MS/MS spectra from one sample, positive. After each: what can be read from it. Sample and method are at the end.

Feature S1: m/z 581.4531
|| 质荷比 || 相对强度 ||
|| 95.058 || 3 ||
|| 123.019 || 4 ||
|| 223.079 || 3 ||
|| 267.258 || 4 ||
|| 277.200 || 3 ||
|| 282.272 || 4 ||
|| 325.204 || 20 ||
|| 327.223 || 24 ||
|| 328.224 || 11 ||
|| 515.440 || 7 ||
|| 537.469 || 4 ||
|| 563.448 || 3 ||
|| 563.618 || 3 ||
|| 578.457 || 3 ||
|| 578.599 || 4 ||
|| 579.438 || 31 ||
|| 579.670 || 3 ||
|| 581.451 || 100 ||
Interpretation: Small ions: 123.019 C5H3N2O2+. tR 10.7 min.

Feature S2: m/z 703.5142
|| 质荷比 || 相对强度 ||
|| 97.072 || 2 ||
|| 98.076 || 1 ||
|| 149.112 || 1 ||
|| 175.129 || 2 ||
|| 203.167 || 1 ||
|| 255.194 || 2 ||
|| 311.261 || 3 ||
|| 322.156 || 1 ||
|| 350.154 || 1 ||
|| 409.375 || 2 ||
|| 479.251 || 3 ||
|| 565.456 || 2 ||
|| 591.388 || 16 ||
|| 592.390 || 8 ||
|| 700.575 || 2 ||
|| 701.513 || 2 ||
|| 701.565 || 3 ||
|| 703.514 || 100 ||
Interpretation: Unassigned. tR 10.9 min.

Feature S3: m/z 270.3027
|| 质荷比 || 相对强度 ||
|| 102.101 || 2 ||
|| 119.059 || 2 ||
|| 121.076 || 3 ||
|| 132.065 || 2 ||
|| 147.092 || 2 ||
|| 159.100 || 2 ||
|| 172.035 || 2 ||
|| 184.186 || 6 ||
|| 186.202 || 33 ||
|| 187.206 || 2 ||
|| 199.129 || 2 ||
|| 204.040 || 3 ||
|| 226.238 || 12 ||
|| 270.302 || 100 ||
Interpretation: Not annotated. tR 10.9 min.

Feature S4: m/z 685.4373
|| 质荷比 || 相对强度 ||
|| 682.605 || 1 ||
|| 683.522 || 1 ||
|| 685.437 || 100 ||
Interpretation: The ion is C42H63NaO4P+. This ion alone may not settle the call. tR 11.1 min.

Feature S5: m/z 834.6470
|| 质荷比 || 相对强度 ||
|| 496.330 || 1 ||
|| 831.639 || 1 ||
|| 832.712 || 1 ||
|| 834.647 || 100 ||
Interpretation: Tentative composition C47H89NNaO9+. This ion alone may not settle the call. tR 11.1 min.

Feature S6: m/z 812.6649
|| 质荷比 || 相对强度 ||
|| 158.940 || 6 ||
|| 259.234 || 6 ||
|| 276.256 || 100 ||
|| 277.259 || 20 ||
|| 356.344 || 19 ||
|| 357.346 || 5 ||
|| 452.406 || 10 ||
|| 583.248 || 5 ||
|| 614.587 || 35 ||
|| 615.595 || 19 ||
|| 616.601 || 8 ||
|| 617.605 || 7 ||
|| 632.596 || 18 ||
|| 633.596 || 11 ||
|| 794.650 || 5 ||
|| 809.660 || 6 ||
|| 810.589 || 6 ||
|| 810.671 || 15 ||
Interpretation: Tentative composition C47H90NO9+. tR 11.2 min.

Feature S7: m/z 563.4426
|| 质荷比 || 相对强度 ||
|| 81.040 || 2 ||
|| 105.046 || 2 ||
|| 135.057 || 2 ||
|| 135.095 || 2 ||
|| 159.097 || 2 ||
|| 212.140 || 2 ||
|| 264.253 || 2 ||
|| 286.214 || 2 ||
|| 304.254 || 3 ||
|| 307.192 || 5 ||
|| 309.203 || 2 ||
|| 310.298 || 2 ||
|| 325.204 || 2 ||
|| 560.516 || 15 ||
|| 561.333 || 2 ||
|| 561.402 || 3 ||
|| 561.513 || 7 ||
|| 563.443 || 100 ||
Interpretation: Unassigned. tR 11.6 min.

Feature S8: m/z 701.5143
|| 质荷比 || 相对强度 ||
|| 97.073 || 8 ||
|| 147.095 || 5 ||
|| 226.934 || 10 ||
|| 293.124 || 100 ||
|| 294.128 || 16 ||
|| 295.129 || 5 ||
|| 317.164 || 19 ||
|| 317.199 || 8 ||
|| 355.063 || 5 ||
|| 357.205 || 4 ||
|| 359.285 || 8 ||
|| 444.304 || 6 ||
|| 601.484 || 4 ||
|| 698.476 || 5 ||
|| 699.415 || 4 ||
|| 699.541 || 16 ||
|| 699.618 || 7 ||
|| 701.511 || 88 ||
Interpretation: Formula candidates: C38H73N2O7S+ (score 0.14, explains 65%). tR 12.1 min.

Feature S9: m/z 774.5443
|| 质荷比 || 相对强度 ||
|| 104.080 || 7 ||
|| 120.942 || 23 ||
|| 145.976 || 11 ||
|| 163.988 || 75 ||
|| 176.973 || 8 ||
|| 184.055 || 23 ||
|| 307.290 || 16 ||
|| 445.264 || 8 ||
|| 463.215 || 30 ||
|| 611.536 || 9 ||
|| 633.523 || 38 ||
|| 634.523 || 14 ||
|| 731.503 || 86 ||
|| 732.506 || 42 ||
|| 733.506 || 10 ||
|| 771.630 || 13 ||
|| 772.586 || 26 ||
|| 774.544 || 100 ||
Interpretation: Tentative composition C43H78NNaO7P+. This ion alone may not settle the call. tR 12.1 min.

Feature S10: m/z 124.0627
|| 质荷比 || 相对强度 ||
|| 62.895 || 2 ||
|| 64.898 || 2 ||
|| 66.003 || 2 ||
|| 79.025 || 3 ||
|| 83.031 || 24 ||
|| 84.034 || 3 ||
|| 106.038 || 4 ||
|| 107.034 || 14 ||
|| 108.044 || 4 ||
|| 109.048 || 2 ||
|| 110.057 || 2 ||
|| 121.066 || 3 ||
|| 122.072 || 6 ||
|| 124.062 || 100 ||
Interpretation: Small ions: 108.044 C6H6NO+, 107.034 C3H7O4+. tR 12.2 min.

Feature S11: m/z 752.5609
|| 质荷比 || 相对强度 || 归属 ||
|| 184.053 || 10 ||  ||
|| 203.163 || 15 || C11H23O3+ ||
|| 226.934 || 8 ||  ||
|| 294.305 || 8 ||  ||
|| 307.289 || 17 ||  ||
|| 321.305 || 12 ||  ||
|| 361.265 || 100 ||  ||
|| 362.270 || 23 ||  ||
|| 392.285 || 28 ||  ||
|| 546.254 || 13 ||  ||
|| 611.539 || 11 || C41H71O3+ ||
|| 612.539 || 8 ||  ||
|| 687.481 || 19 ||  ||
|| 688.486 || 7 ||  ||
|| 689.498 || 64 ||  ||
|| 690.499 || 7 ||  ||
|| 709.516 || 7 || C41H74O7P+ loss of C2H5N ||
|| 752.555 || 8 || C43H79NO7P+ (precursor) ||
Interpretation: Tentative composition C43H79NO7P+. A better scan would help confirm this. tR 12.2 min.

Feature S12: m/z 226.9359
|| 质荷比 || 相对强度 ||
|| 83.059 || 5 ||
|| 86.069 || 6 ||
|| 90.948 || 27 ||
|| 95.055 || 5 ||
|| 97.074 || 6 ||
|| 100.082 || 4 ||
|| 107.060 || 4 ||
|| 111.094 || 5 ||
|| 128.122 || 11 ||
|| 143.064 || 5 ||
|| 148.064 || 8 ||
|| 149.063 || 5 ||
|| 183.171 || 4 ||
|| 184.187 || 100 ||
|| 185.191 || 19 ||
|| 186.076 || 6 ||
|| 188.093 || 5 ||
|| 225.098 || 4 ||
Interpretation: Likely inorganic or metal-containing ion. A better scan would help confirm this. tR 12.2 min.

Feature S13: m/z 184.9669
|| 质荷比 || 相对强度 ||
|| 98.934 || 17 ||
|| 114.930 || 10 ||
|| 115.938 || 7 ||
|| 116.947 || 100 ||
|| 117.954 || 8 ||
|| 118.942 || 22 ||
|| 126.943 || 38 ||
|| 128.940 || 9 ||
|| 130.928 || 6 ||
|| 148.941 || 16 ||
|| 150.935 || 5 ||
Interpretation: Likely inorganic or metal-containing ion. tR 12.3 min.

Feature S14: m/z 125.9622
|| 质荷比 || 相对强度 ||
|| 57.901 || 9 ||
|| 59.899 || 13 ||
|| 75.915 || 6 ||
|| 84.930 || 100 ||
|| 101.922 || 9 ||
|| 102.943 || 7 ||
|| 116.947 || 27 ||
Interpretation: Likely inorganic or metal-containing ion. tR 12.3 min.

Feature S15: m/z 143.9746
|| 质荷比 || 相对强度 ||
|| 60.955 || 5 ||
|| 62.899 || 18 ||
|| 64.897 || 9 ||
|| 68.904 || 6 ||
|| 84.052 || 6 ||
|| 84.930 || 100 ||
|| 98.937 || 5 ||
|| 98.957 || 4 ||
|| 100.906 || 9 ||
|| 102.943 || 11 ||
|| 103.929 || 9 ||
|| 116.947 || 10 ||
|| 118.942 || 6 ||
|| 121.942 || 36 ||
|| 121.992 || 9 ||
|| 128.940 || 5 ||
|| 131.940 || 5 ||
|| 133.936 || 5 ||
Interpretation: Likely inorganic or metal-containing ion. tR 12.3 min.

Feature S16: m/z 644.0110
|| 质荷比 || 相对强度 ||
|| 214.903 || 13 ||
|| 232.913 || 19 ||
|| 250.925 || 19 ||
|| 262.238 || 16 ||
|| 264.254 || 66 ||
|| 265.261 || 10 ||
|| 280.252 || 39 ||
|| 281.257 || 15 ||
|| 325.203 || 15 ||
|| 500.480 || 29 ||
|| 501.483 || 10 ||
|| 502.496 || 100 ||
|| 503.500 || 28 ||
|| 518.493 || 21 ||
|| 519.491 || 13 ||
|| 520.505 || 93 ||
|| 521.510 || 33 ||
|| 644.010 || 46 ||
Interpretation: Likely inorganic or metal-containing ion. A better scan would help confirm this. tR 12.4 min.

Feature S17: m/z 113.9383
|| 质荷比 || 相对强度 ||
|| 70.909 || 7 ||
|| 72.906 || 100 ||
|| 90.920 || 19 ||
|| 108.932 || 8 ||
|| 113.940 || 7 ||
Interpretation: Likely inorganic or metal-containing ion. tR 12.5 min.

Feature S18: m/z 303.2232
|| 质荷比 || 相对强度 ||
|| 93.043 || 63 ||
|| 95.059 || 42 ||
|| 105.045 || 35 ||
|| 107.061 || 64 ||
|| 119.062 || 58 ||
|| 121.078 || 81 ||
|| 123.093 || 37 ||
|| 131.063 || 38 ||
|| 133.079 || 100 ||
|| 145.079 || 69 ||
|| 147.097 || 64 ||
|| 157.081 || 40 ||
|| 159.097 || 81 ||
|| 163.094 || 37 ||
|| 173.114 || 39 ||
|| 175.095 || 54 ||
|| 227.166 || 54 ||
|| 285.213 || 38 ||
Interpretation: Unknown. tR 12.5 min.

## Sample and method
Species: Sarcophyton glaucum
Acquired on: maXis
Study design: Soft coral Sarcophyton colonies were collected at many reef sites and extracted for untargeted LC-MS/MS metabolomics. The design allows comparison of chemistry between two species and between genetic clades of S. glaucum.
Material: soft coral tissue, dried
Latitude and longitude as deposited: 7.70 N, 134.56 E
Extract: dichloromethane-methanol (1:1)
Genotype: clade D
Method: C18 reverse phase, ESI positive, maXis
Data set: Sarcophyton coral samples from Palau
